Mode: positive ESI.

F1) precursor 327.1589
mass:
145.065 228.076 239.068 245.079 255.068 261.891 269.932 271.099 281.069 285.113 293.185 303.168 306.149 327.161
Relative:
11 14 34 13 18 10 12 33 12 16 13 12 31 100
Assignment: Best ion formula, uncertain: C20H23O4+. Elutes at 581 s.

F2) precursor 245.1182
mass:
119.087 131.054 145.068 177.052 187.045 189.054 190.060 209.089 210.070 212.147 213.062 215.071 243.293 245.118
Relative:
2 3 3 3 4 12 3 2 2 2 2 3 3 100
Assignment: Best ion formula, uncertain: C15H17O3+. Elutes at 572 s.

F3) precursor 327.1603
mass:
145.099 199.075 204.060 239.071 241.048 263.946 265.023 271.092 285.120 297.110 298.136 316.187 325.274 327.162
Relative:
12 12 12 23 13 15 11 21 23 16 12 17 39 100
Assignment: Best ion formula, uncertain: C20H23O4+. This scan alone may not settle the call. Elutes at 577 s.

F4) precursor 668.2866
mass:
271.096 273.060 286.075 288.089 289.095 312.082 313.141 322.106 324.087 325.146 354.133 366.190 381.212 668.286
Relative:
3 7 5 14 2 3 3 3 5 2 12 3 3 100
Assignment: Likely formula C39H41NO9 ([M+H]+, ion C39H42NO9+). Likely class: Quinolines and derivatives. This scan alone may not settle the call. Elutes at 578 s.
Fragment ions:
271.096: C16H15O4+
273.060: C11H13O8+
288.089: C15H14NO5+
322.106: C19H16NO4+
324.087: C18H14NO5+
325.146: C20H21O4+
354.133: C20H20NO5+
668.286: precursor
Structure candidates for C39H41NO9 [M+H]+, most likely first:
15% C=CC(C)(C)c1cc2c(O)c3c(c(C(C)(C)C=C)c2oc1=O)OC(C)(C)CC3c1c(OC)cc(O)c2c(=O)c3ccc(O)c(OC)c3[nH]c12
85% none of these

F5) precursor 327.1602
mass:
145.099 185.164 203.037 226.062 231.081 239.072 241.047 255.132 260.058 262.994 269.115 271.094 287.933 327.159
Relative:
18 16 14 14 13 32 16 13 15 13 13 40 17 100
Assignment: Best ion formula, uncertain: C20H23O4+. This scan alone may not settle the call. Elutes at 573 s.

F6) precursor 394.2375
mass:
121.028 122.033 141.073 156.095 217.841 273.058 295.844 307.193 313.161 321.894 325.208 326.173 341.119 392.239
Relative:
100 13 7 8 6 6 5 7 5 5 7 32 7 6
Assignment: Best ion formula, uncertain: C25H32NO3+. Elutes at 586 s.
Fragment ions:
121.028: C7H5O2+
313.161: C23H21O+ (loss of C2H11NO2)
326.173: C20H24NO3+ (loss of C5H8)

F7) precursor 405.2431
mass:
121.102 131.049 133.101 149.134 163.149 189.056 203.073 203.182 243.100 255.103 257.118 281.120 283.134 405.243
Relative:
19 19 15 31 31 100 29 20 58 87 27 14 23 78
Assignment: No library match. No formula scored well. Fragments with one fitting formula: 163.149 C12H19+, 149.134 C11H17+, 121.102 C9H13+. Elutes at 580 s.

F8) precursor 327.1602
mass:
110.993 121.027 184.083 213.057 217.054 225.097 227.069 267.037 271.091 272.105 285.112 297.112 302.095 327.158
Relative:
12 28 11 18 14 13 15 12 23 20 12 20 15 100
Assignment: Best ion formula, uncertain: C20H23O4+. Elutes at 584 s.

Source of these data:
Organism: Citrus sinensis
Instrument: maXis 4G
Preparation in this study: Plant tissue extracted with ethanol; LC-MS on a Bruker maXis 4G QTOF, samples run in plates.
This injection: strain: Parson Brown; material: Roots; hlb disease rating: 4.5; genotype: rootstock: Sour Orange; health: Sick
Title: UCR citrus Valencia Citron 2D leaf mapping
